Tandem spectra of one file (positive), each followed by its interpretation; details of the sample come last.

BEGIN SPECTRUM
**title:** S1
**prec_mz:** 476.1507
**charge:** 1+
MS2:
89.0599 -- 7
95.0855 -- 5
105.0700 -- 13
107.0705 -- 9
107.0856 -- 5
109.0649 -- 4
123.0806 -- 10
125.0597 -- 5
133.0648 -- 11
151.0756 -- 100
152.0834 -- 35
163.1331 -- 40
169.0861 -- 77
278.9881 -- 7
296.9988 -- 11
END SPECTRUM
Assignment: By mass alone: 169.0861 C9H13O3+, 163.1331 C8H19O3+, 151.0756 C9H11O2+, 125.0597 C7H9O2+, 123.0806 C8H11O+, 107.0705 C4H11O3+, 105.0700 C8H9+, 89.0599 C4H9O2+. Ranked ion formulas (unconfirmed): C18H26N3O12+ (89% of fragment height); C30H22NO5+ (89% of fragment height). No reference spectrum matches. RT = 599 s

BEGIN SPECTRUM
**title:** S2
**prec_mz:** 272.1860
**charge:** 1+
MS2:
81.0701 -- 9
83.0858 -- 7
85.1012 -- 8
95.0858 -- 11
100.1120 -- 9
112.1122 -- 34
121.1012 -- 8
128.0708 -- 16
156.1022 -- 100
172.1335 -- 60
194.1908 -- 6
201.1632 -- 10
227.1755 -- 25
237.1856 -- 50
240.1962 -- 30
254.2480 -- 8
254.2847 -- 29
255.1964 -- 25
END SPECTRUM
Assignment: C14H26NO4+; most likely C14H25NO4 as [M+H]+. No structure assigned. RT = 586 s.
Annotated peaks: 194.1908 = C13H24N+; 172.1335 = C9H18NO2+; 156.1022 = C8H14NO2+; 128.0708 = C6H10NO2+; 121.1012 = C9H13+; 112.1122 = C7H14N+; 100.1120 = C6H14N+; 95.0858 = C7H11+; 85.1012 = C6H13+; 83.0858 = C6H11+; 81.0701 = C6H9+

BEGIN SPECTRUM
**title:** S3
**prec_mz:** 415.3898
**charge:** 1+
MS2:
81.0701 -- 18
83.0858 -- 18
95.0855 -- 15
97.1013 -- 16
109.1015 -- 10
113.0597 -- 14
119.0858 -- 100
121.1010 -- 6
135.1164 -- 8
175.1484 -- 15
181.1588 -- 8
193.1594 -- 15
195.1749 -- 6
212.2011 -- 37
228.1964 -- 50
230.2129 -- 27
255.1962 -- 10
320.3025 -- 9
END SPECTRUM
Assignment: Tentative composition C24H51N2O3+. RT = 672 s.
Annotated peaks: 228.1964 = C13H26NO2+; 212.2011 = C13H26NO+; 195.1749 = C13H23O+; 193.1594 = C13H21O+; 181.1588 = C12H21O+; 175.1484 = C13H19+; 135.1164 = C10H15+; 121.1010 = C9H13+; 119.0858 = C9H11+; 113.0597 = C6H9O2+; 109.1015 = C8H13+; 97.1013 = C7H13+; 95.0855 = C7H11+; 83.0858 = C6H11+; 81.0701 = C6H9+

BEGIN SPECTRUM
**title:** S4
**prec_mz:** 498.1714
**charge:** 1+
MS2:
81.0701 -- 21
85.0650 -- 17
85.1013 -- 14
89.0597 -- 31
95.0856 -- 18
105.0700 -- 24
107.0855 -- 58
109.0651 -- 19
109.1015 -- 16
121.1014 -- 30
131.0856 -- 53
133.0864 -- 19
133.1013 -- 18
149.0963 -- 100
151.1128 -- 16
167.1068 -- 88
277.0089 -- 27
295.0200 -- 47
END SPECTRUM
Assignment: By mass alone: 149.0963 C10H13O+, 133.1013 C10H13+, 133.0864 C6H13O3+, 131.0856 C10H11+, 121.1014 C9H13+, 109.1015 C8H13+, 109.0651 C7H9O+, 107.0855 C8H11+, 105.0700 C8H9+, 95.0856 C7H11+, 89.0597 C4H9O2+, 85.1013 C6H13+, 85.0650 C5H9O+, 81.0701 C6H9+. Often a marker: 133.0864 (polyethylene glycol unit), 89.0597 (polyethylene glycol unit); isomers are possible. Ranked ion formulas (unconfirmed): C17H34NNaO12P+ (100% of fragment height). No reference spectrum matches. RT = 639 s

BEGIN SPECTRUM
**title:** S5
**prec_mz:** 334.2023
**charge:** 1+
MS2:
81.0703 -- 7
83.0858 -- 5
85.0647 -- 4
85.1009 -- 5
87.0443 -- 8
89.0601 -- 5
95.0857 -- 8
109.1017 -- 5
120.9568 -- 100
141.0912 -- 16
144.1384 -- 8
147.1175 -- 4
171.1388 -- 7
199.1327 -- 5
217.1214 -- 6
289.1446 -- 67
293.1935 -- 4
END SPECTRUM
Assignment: Precursor loses C2H7N to 289.1446. By mass alone: 144.1384 C8H18NO+, 141.0912 C8H13O2+, 109.1017 C8H13+, 95.0857 C7H11+, 89.0601 C4H9O2+, 87.0443 C4H7O2+, 81.0703 C6H9+. No confident formula. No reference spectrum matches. RT = 649 s

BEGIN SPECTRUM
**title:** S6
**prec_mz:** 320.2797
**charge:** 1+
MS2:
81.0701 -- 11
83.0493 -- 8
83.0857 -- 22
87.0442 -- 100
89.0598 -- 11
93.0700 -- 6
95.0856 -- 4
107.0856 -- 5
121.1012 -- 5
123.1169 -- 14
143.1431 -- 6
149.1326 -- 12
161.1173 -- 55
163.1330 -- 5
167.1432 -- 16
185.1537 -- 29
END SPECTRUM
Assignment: Tentative composition C17H38NO4+. RT = 659 s.
Annotated peaks: 167.1432 = C11H19O+; 163.1330 = C8H19O3+; 161.1173 = C8H17O3+; 149.1326 = C11H17+; 143.1431 = C9H19O+; 123.1169 = C9H15+; 121.1012 = C9H13+; 107.0856 = C8H11+; 95.0856 = C7H11+; 93.0700 = C7H9+; 87.0442 = C4H7O2+; 83.0857 = C6H11+; 83.0493 = C5H7O+; 81.0701 = C6H9+

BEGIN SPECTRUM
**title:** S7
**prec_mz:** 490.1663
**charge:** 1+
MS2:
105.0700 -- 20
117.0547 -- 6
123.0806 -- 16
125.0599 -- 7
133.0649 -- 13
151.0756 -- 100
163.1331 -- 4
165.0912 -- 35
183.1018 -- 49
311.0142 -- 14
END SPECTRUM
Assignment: By mass alone: 165.0912 C10H13O2+, 151.0756 C9H11O2+, 125.0599 C7H9O2+, 123.0806 C8H11O+, 117.0547 C5H9O3+, 105.0700 C8H9+. Ranked ion formulas (unconfirmed): C31H24NO5+ (89% of fragment height). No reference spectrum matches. RT = 643 s

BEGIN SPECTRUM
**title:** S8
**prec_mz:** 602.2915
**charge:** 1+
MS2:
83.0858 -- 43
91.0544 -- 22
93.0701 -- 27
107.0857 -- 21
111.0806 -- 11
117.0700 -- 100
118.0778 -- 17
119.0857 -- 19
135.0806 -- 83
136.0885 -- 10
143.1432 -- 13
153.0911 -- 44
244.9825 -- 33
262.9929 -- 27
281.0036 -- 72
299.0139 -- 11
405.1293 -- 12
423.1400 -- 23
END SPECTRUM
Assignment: By mass alone: 153.0911 C9H13O2+, 143.1432 C9H19O+, 135.0806 C9H11O+, 119.0857 C9H11+, 117.0700 C9H9+, 111.0806 C7H11O+, 107.0857 C8H11+, 93.0701 C7H9+, 91.0544 C7H7+, 83.0858 C6H11+. Often a marker: 91.0544 (benzyl or tropylium); isomers are possible. No confident formula. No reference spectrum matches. RT = 729 s

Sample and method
Source given for the study: environmental samples
Instrument: Q Exactive
This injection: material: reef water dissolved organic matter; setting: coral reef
Title: Moorea2021 Diel PearlJam Recharge
Tags: Coral reefs, DOM
